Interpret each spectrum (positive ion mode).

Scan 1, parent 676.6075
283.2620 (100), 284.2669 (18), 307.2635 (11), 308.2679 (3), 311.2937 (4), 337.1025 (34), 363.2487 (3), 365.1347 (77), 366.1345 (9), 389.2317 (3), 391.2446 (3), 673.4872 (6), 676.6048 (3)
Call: Fragment formulas: 307.2635 C20H35O2+, 283.2620 C18H35O2+. Likely CCCCCCCCCCCCCCCC(=O)OCCOCCOCCOCCOCCOCCCCCCCCCCCCC or a close isomer (C39H78O7, [M+NH4]+). RT = 11.0 min

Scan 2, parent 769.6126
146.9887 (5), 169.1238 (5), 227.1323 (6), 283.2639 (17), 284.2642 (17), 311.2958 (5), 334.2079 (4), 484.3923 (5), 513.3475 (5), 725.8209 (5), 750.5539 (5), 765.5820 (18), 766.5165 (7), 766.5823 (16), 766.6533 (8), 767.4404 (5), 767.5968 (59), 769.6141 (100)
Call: Best ion formula, uncertain: C43H86NaO9+. This ion alone may not settle the call. RT = 11.0 min

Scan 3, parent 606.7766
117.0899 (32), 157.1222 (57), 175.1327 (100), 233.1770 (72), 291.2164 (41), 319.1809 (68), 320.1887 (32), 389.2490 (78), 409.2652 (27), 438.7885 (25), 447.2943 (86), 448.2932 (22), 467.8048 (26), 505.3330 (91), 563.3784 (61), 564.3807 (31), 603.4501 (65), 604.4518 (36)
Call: Small ions: 157.1222 C9H17O2+. RT = 10.9 min

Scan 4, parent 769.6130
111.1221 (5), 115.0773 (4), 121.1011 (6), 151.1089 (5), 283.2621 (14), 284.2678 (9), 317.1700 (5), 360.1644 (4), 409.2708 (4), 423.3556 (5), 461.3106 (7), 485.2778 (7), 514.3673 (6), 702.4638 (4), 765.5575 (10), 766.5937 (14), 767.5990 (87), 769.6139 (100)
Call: Best ion formula, uncertain: C43H86NaO9+. This ion alone may not settle the call. RT = 11.0 min

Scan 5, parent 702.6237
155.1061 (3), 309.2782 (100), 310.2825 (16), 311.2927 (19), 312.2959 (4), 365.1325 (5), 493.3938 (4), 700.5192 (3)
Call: Fragment formulas: 311.2927 C20H39O2+, 309.2782 C20H37O2+. Best ion formula, uncertain: C41H84NO7+. RT = 11.2 min

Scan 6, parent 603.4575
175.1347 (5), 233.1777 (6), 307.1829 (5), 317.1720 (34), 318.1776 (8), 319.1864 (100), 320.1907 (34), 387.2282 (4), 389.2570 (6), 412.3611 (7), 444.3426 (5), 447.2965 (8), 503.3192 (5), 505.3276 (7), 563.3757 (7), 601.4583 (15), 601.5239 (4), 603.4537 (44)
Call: Main product ions: 319.1864 C17H28NaO4+, 317.1720 C17H26NaO4+. Best ion formula, uncertain: C35H64NaO6+. RT = 11.0 min.
Possible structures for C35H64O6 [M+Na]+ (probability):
- Giganin, CCCCCCCCCCCCCCC(O)C(O)CCC=CCCC(O)CCCCCC(O)CC1=CC(C)OC1=O, p=0.10
- Murisolin, CCCCCCCCCCCCC(O)C1CCC(C(O)CCCCCCCCCCC(O)CC2=CC(C)OC2=O)O1, p=0.05
- CCCCCCCCCCCCCCC(O)C1CC(O)C(CCCCCCCCCC(O)CC2=CC(C)OC2=O)O1, p=0.04
- Corossoline, CCCCCCCCCCCCC(O)C1CCC(C(O)CCCCC(O)CCCCCCCC2=CC(C)OC2=O)O1, p=0.04
- Longifolicin, CCCCCCCCCCCCCCC(O)C1CCC(C(O)CCC(O)CCCCCCCC2=CC(C)OC2=O)O1, p=0.03
- not listed, p=0.74

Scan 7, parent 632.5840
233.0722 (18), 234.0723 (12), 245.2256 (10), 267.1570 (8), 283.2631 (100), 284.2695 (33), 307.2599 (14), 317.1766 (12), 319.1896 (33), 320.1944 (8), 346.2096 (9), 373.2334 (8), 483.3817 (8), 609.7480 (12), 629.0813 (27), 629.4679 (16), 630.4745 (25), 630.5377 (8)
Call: Composition C37H78NO6+; not identified further. This scan alone may not settle the call. RT = 11.1 min

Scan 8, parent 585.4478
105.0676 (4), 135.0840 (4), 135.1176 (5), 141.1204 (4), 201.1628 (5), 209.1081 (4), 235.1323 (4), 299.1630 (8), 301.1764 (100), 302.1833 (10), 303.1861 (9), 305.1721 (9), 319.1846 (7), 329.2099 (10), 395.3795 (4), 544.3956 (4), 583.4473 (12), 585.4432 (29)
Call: Best ion formula, uncertain: C37H61O5+. This scan alone may not settle the call. Some main peaks are unassigned, so the spectrum may be mixed. RT = 11.1 min

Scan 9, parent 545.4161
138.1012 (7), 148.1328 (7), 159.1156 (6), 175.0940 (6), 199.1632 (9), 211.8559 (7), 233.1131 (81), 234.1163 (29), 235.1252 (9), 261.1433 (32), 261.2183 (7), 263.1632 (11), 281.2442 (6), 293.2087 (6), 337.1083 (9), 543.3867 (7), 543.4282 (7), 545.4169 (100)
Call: Likely formula C32H58O5 ([M+Na]+, ion C32H58NaO5+). This scan alone may not settle the call. RT = 11.0 min

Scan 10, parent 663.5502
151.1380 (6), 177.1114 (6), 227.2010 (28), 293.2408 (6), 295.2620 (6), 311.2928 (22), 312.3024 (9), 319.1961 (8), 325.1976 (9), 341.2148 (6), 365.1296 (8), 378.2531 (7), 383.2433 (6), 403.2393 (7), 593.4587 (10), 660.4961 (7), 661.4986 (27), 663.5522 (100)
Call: Best ion formula, uncertain: C41H75O6+. This scan alone may not settle the call. RT = 11.1 min

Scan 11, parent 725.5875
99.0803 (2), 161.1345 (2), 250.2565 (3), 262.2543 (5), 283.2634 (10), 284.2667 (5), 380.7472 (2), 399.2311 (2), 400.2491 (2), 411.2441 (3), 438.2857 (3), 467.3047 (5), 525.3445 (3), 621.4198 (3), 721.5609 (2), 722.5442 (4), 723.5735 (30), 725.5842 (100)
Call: Best ion formula, uncertain: C41H82NaO8+. This ion alone may not settle the call. RT = 11.1 min

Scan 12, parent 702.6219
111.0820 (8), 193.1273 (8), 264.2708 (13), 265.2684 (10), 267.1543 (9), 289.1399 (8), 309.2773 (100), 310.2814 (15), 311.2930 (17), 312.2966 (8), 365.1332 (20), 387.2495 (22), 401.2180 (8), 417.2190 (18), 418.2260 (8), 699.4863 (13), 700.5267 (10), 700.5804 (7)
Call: Best ion formula, uncertain: C41H84NO7+. This ion alone may not settle the call. RT = 10.8 min

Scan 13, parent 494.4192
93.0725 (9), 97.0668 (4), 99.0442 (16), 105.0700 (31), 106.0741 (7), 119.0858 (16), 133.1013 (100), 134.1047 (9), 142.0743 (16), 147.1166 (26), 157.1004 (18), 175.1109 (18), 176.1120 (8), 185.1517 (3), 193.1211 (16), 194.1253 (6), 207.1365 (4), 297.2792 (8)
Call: Best ion formula, uncertain: C30H56NO4+. This ion alone may not settle the call. RT = 10.8 min

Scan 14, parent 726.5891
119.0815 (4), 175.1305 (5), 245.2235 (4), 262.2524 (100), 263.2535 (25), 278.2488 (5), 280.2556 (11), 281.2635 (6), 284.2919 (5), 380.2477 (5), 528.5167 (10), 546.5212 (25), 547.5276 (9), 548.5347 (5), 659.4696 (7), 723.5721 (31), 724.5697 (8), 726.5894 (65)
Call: Fragments: 546.5212 C36H68NO2+, 262.2524 C18H32N+. Tentatively the lipid HexCer 36:2;O2 (C42H79NO8, [M+H]+). RT = 11.3 min

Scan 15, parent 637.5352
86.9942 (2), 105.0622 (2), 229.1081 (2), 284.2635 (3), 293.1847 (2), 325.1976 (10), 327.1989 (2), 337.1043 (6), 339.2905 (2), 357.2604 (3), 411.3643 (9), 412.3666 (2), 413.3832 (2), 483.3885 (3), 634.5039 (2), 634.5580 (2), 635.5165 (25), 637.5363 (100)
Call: Best ion formula, uncertain: C39H73O6+. This scan alone may not settle the call. RT = 11.3 min

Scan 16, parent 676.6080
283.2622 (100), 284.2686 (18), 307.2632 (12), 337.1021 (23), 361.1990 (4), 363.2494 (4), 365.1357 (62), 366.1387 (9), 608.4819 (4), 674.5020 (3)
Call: Peaks explained: 307.2632 C20H35O2+, 283.2622 C18H35O2+. Likely CCCCCCCCCCCCCCCC(=O)OCCOCCOCCOCCOCCOCCCCCCCCCCCCC or a close isomer (C39H78O7, [M+NH4]+). RT = 11.0 min.
Possible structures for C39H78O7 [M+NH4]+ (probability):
- CCCCCCCCCCCCCCCC(=O)OCCOCCOCCOCCOCCOCCCCCCCCCCCCC, p=0.71
- not listed, p=0.29

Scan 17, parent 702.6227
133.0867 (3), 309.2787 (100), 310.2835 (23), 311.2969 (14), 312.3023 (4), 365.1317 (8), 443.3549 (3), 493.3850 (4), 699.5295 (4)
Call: Best ion formula, uncertain: C41H84NO7+. RT = 11.2 min

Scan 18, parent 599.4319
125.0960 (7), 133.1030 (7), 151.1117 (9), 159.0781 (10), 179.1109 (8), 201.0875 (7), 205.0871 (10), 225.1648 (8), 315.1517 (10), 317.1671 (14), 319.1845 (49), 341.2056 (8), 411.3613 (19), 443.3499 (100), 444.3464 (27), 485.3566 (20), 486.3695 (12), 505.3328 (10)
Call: Small ions: 151.1117 C10H15O+, 125.0960 C8H13O+. RT = 11.0 min

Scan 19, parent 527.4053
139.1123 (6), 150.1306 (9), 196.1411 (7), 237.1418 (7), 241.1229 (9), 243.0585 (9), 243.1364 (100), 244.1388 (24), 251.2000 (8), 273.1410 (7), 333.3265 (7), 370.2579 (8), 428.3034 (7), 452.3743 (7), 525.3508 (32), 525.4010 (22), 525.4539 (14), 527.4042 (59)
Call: Best ion formula, uncertain: C32H56NaO4+. This ion alone may not settle the call. RT = 10.8 min

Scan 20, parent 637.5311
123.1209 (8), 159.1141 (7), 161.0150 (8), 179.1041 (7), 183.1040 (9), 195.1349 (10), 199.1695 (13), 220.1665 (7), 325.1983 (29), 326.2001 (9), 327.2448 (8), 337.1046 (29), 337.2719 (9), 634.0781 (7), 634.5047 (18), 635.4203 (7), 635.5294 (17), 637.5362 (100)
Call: Unassigned. RT = 10.9 min

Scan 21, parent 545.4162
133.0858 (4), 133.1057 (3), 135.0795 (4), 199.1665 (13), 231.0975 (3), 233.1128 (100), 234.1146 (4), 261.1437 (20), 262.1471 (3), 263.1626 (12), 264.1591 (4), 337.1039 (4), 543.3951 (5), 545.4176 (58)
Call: Best ion formula, uncertain: C32H58NaO5+. This scan alone may not settle the call. RT = 11.0 min

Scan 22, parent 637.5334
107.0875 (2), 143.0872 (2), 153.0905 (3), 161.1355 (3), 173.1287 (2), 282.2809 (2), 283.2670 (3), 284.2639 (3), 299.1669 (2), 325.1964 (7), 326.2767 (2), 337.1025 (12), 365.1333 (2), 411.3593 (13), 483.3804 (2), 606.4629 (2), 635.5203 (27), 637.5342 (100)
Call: Best ion formula, uncertain: C37H74NaO6+. This ion alone may not settle the call. RT = 11.3 min

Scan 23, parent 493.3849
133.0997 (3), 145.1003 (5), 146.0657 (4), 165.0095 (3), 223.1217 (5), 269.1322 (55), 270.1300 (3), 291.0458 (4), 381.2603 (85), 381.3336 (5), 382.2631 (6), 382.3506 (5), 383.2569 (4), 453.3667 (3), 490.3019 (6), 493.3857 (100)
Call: Likely formula C28H54O5 ([M+Na]+, ion C28H54NaO5+). This scan alone may not settle the call. RT = 11.2 min

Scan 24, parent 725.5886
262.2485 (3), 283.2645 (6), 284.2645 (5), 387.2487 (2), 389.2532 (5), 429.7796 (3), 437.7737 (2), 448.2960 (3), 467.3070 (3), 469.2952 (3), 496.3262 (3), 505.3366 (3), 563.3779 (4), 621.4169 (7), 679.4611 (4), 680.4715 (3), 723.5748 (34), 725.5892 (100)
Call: Best ion formula, uncertain: C41H82NaO8+. This ion alone may not settle the call. RT = 11.1 min

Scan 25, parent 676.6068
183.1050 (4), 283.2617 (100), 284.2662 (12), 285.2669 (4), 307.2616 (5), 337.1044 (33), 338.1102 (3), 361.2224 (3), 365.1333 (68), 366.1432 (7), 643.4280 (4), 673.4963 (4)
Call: Fragments: 307.2616 C20H35O2+, 283.2617 C18H35O2+. Likely CCCCCCCCCCCCCCCC(=O)OCCOCCOCCOCCOCCOCCCCCCCCCCCCC or a close isomer (C39H78O7, [M+NH4]+). RT = 10.9 min

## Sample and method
Organism: Homo sapiens
Acquired on: maXis
Study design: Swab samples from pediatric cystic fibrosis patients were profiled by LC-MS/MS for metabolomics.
Clinical group: pediatric cystic fibrosis
Method: maXis LC-MS/MS
Dataset: Pediatric CF samples
Accession: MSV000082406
